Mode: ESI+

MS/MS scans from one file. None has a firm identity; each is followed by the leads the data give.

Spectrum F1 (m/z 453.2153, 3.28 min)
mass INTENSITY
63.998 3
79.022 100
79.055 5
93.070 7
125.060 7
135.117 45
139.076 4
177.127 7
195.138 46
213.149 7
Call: Fragments with one fitting formula: 135.117 C10H15+, 125.060 C7H9O2+, 93.070 C7H9+, 79.055 C6H7+. Ranked ion formulas (unconfirmed): C20H37O9S+ (score 0.20, explains 96%).

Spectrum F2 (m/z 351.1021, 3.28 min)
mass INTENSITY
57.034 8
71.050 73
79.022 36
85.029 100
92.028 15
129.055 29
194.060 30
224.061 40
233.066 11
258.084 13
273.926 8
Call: Fragments with one fitting formula: 129.055 C6H9O3+, 85.029 C4H5O2+.

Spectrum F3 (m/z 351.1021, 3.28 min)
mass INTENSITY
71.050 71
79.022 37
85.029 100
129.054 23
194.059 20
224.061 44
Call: Fragments with one fitting formula: 129.054 C6H9O3+, 85.029 C4H5O2+.

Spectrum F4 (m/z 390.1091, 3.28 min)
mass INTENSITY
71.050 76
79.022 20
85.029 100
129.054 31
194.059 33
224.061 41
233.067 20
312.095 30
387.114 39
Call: Fragments with one fitting formula: 129.054 C6H9O3+, 85.029 C4H5O2+.

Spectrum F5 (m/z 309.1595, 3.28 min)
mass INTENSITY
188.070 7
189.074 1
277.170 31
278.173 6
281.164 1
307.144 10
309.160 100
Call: Composition C19H21N2O2+; not identified further.

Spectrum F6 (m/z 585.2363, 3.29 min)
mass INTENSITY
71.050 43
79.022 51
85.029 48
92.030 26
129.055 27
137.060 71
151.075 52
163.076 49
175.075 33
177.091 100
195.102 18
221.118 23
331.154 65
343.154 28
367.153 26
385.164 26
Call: Fragments with one fitting formula: 151.075 C9H11O2+, 137.060 C8H9O2+, 129.055 C6H9O3+, 85.029 C4H5O2+, 71.050 C4H7O+. Ranked ion formulas (unconfirmed): C28H41O11S+ (score 0.31, explains 90%).

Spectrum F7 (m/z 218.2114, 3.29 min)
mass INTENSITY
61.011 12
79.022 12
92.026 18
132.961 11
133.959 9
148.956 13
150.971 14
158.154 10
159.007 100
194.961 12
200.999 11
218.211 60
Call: Tentative composition C12H28NO2+. The call may need more than this one scan. Much of the strong signal is not assigned to this ion.

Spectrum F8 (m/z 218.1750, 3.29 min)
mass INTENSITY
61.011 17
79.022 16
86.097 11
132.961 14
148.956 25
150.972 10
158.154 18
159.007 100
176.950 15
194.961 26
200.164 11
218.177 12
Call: Tentative composition C11H24NO3+. Much of the strong signal is not assigned to this ion.
